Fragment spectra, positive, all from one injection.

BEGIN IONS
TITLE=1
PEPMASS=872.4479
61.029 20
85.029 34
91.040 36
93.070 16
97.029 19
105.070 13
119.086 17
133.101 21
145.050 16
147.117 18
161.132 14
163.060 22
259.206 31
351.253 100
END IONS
Small ions: 161.132 C12H17+, 147.117 C11H15+, 145.050 C6H9O4+, 133.101 C10H13+, 119.086 C9H11+, 105.070 C8H9+, 97.029 C5H5O2+, 93.070 C7H9+, 91.040 C3H7O3+, 85.029 C4H5O2+. CE 27.5.

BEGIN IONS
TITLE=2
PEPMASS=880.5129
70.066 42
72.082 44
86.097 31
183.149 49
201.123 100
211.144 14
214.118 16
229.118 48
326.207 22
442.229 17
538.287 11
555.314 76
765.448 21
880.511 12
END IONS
Small ions: 86.097 C5H12N+. Commonly read as 86.097 (leucine or isoleucine immonium), though other structures fit. CE 27.5.

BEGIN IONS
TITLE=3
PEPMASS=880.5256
71.086 13 C5H11+
81.071 11 C6H9+
83.086 14 C6H11+
85.102 10 C6H13+
93.071 11 C7H9+
95.086 32 C7H11+
135.117 42 C10H15+
145.101 18 C11H13+
163.112 62 C11H15O+
181.123 13 C11H17O2+
227.128 64 C12H19O4+
283.154 55 C15H23O5+
313.273 65 C19H37O3+
521.384 100 C31H53O6+
END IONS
Likely formula C43H74O17 ([M+NH4]+, ion C43H78NO17+). CE 27.5.

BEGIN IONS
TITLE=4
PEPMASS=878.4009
69.034 100 C4H5O+
87.045 2
155.070 21 C8H11O3+
241.107 8 C12H17O5+
259.118 2
327.144 6 C16H23O7+
336.124 1
345.155 3
413.179 2
431.192 4
499.217 2
517.229 2
END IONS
Likely formula C40H60O20 ([M+NH4]+, ion C40H64NO20+). CE 27.5.
Candidates for C40H60O20 [M+NH4]+, with the chance of each: CC1CC(=O)OC(C)CC(=O)OC(C)CC(=O)OC(C)CC(=O)OC(C)CC(=O)OC(C)CC(=O)OC(C)CC(=O)OC(C)CC(=O)OC(C)CC(=O)OC(C)CC(=O)O1 (in silico): 0.20; something else: 0.80

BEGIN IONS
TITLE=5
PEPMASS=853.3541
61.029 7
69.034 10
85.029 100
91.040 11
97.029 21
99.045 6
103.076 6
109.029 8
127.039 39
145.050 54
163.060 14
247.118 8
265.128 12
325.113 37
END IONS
Small ions: 127.039 C6H7O3+, 109.029 C6H5O2+, 103.076 C5H11O2+, 99.045 C5H7O2+, 97.029 C5H5O2+, 91.040 C3H7O3+, 85.029 C4H5O2+. CE 27.5.

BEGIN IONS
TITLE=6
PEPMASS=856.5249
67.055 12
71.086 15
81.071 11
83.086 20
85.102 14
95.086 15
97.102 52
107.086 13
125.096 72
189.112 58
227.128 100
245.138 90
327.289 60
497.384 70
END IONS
Small ions: 125.096 C8H13O+, 107.086 C8H11+, 97.102 C7H13+, 95.086 C7H11+, 83.086 C6H11+, 81.071 C6H9+. CE 27.5.

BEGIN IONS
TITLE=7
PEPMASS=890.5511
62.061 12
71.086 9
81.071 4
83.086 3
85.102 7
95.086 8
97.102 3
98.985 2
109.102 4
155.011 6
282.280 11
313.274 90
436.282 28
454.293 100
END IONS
Small ions: 95.086 C7H11+, 85.102 C6H13+, 71.086 C5H11+. CE 27.5.

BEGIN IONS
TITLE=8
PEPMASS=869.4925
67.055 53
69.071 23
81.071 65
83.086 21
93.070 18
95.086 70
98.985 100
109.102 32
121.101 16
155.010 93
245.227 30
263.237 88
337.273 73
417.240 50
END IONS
Small ions: 121.101 C9H13+, 109.102 C8H13+, 95.086 C7H11+, 93.070 C7H9+, 81.071 C6H9+. CE 27.5.

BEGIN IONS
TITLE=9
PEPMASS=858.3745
73.029 7 C3H5O2+
81.034 10 C5H5O+
85.029 13 C4H5O2+
99.045 100 C5H7O2+
127.039 6 C6H7O3+
243.087 8 C11H15O6+
261.096 7
319.084 13 C19H13NO4+•
320.090 7
334.107 25 C20H16NO4+
336.123 6 C20H18NO4+
443.168 6
461.181 6 C24H29O9+
479.191 4 C24H31O10+
END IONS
Best ion formula, uncertain: C40H60NO19+. CE 27.5.

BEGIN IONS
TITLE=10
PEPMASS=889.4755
69.071 2 C5H9+
269.135 4 C12H22NaO5+
283.115 2 C12H20NaO6+
383.204 7 C18H32NaO7+
397.184 2 C18H30NaO8+
415.193 3 C18H32NaO9+
425.216 1
455.225 5 C21H36NaO9+
511.253 2
529.262 11 C24H42NaO11+
643.328 4 C30H52NaO13+
757.398 2 C36H62NaO15+ loss of C6H12O3
775.408 2 C36H64NaO16+ loss of C6H10O2
889.476 100 precursor
END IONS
[M+Na]+ of C42H74O18; a weak lead is CCC(C)C(O)C(=O)OC(C(=O)OC(C(=O)OCC(O)C(O)C(O)C(O)COC(=O)C(OC(=O)C(OC(=O)C(O)C(C)CC)C(C)CC)C(C)CC)C(C)CC)C(C)CC or something close to it. Class: Peptidomimetics. CE 27.5.
Candidates for C42H74O18 [M+Na]+, with the chance of each: CCC(C)C(O)C(=O)OC(C(=O)OC(C(=O)OCC(O)C(O)C(O)C(O)COC(=O)C(OC(=O)C(OC(=O)C(O)C(C)CC)C(C)CC)C(C)CC)C(C)CC)C(C)CC: 0.18; CCC(C)C(O)C(=O)OC(C(=O)OC(C(=O)OC(C(=O)OC(C(=O)OC(C(=O)OCC(O)C(O)C(O)C(O)CO)C(C)CC)C(C)CC)C(C)CC)C(C)CC)C(C)CC (in silico): 0.05; something else: 0.77

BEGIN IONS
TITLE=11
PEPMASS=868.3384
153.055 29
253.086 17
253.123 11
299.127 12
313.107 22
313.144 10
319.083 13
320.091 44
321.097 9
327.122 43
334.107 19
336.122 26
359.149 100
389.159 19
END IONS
Small ions: 153.055 C8H9O3+. CE 27.5.

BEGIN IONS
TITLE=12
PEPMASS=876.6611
71.086 27 C5H11+
73.065 4 C4H9O+
85.102 9 C6H13+
87.045 7 C4H7O2+
89.060 88 C4H9O2+
133.086 24 C6H13O3+
177.112 6 C8H17O4+
266.327 4
289.188 4
313.310 6 C20H41O2+
317.232 5 C17H33O5+
859.633 33 C44H91O15+ loss of NH3
874.987 6
876.661 100 precursor
END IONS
[M+NH4]+ of C44H90O15; a weak lead is CCCCCCCCCCCCCCCCOCCOCCOCCOCCOCCOCCOCCOCCOCCOCCOCCOCCOCCOCCO or something close to it. Class: Organooxygen compounds. CE 27.5.
Candidates for C44H90O15 [M+NH4]+, with the chance of each: CCCCCCCCCCCCCCCCOCCOCCOCCOCCOCCOCCOCCOCCOCCOCCOCCOCCOCCOCCO: 0.57; something else: 0.43

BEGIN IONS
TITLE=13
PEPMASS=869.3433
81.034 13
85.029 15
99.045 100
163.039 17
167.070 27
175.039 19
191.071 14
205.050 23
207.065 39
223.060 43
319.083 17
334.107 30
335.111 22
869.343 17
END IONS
Small ions: 99.045 C5H7O2+, 81.034 C5H5O+. CE 27.5.

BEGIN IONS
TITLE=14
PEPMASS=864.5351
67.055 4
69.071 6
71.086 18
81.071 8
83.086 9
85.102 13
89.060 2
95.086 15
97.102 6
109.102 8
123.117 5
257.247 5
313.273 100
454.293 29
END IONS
Small ions: 109.102 C8H13+, 97.102 C7H13+, 95.086 C7H11+, 85.102 C6H13+, 81.071 C6H9+. CE 27.5.

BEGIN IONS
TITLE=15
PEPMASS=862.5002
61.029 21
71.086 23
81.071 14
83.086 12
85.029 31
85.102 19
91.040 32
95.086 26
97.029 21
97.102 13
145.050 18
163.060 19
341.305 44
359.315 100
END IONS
Small ions: 145.050 C6H9O4+, 97.102 C7H13+, 97.029 C5H5O2+, 95.086 C7H11+, 91.040 C3H7O3+, 85.102 C6H13+, 85.029 C4H5O2+, 83.086 C6H11+, 81.071 C6H9+. CE 27.5.

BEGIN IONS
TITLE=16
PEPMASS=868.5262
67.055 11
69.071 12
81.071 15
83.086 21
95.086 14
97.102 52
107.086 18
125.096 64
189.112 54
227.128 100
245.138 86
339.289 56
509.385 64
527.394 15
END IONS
Small ions: 125.096 C8H13O+, 107.086 C8H11+, 97.102 C7H13+, 95.086 C7H11+, 83.086 C6H11+, 81.071 C6H9+. CE 27.5.

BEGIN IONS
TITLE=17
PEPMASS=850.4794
67.055 24 C5H7+
81.071 33 C6H9+
83.086 89 C6H11+
93.071 33 C7H9+
95.086 37 C7H11+
111.081 57 C7H11O+
157.086 28 C8H13O3+
175.097 55 C8H15O4+
213.112 69 C11H17O4+
231.123 79 C11H19O5+
261.221 28 C18H29O+
335.258 85 C21H35O3+
491.337 100 C29H47O6+
509.347 40 C29H49O7+
END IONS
Best ion formula, uncertain: C41H72NO17+. CE 27.5.

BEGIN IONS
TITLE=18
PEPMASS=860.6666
63.987 8
71.086 32 C5H11+
85.102 9 C6H13+
87.045 10 C4H7O2+
89.060 70 C4H9O2+
133.086 18 C6H13O3+
286.074 11
313.026 9
342.069 9
444.539 9
843.636 21
860.668 100 precursor
END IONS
Likely formula C44H90O14 ([M+NH4]+, ion C44H94NO14+). CE 27.5.
Candidates for C44H90O14 [M+NH4]+, with the chance of each: CCCCCCCCCCCCCCCCCCOCCOCCOCCOCCOCCOCCOCCOCCOCCOCCOCCOCCOCCO: 0.46; something else: 0.54

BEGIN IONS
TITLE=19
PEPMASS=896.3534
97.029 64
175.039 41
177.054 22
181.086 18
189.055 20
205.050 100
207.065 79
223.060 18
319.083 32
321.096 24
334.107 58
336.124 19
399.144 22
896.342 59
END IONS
Small ions: 97.029 C5H5O2+. CE 27.5.

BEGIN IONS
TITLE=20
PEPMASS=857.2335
69.034 2
73.029 3
81.034 3
85.029 4 C4H5O2+
97.029 3
99.045 13 C5H7O2+
127.039 2
303.050 100 C15H11O7+
345.060 2
563.140 27 C26H27O14+
END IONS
Likely formula C37H44O23 ([M+H]+, ion C37H45O23+). Class: Flavonoids. CE 27.5.

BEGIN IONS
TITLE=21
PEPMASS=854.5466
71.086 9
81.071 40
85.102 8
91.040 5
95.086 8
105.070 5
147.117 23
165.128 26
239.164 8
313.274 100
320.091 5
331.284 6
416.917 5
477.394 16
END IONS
Small ions: 165.128 C11H17O+, 147.117 C11H15+, 95.086 C7H11+, 91.040 C3H7O3+, 85.102 C6H13+, 81.071 C6H9+, 71.086 C5H11+. CE 27.5.

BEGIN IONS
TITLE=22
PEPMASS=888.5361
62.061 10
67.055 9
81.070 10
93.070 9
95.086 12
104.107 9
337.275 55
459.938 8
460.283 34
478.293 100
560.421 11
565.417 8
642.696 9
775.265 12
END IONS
Small ions: 104.107 C5H14NO+, 95.086 C7H11+, 93.070 C7H9+, 81.070 C6H9+, 67.055 C5H7+. CE 27.5.

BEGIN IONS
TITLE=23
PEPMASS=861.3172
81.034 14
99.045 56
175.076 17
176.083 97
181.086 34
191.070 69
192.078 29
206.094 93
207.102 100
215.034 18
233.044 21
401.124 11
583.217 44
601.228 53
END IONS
Small ions: 99.045 C5H7O2+. CE 27.5.

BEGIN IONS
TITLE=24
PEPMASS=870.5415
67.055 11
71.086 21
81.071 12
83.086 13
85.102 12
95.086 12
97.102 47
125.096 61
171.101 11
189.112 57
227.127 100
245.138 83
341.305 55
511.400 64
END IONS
Small ions: 125.096 C8H13O+, 97.102 C7H13+, 95.086 C7H11+, 85.102 C6H13+, 83.086 C6H11+, 81.071 C6H9+. CE 27.5.

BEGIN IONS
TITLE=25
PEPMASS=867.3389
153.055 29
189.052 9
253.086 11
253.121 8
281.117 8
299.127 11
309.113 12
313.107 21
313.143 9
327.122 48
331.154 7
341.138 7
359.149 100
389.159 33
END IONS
Small ions: 153.055 C8H9O3+. CE 27.5.

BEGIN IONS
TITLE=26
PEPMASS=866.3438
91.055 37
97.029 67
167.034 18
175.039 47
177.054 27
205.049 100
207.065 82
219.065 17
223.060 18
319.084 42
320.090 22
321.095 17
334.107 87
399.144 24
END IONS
Small ions: 97.029 C5H5O2+, 91.055 C7H7+. Commonly read as 91.055 (benzyl or tropylium), though other structures fit. CE 27.5.

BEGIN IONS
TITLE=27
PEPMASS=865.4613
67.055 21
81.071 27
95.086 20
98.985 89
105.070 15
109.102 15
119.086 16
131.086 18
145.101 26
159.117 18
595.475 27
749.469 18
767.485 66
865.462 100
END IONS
Losses from the precursor: H3PO4 to 767.485. Small ions: 159.117 C12H15+, 145.101 C11H13+, 131.086 C10H11+, 119.086 C9H11+, 109.102 C8H13+, 105.070 C8H9+, 95.086 C7H11+. CE 27.5.

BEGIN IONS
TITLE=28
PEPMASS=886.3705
85.029 11 C4H5O2+
99.045 72 C5H7O2+
167.070 17 C9H11O3+
175.039 15 C10H7O3+
205.049 19 C11H9O4+
207.065 31 C11H11O4+
223.060 44 C11H11O5+
319.083 32 C19H13NO4+•
320.089 39 C16H16O7+•
321.097 28 C16H17O7+
334.107 50 C20H16NO4+
335.111 40
336.122 100 C20H18NO4+
338.139 12 C20H20NO4+
END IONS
Best ion formula, uncertain: C41H60NO20+. CE 27.5.

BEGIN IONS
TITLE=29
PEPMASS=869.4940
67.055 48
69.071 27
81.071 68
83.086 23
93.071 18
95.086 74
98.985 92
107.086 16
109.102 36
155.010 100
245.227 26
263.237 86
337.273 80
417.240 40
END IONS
Small ions: 109.102 C8H13+, 107.086 C8H11+, 95.086 C7H11+, 93.071 C7H9+. CE 27.5.

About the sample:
Source given for the study: Coptis chinensis
Mass spectrometer: Q Exactive
Data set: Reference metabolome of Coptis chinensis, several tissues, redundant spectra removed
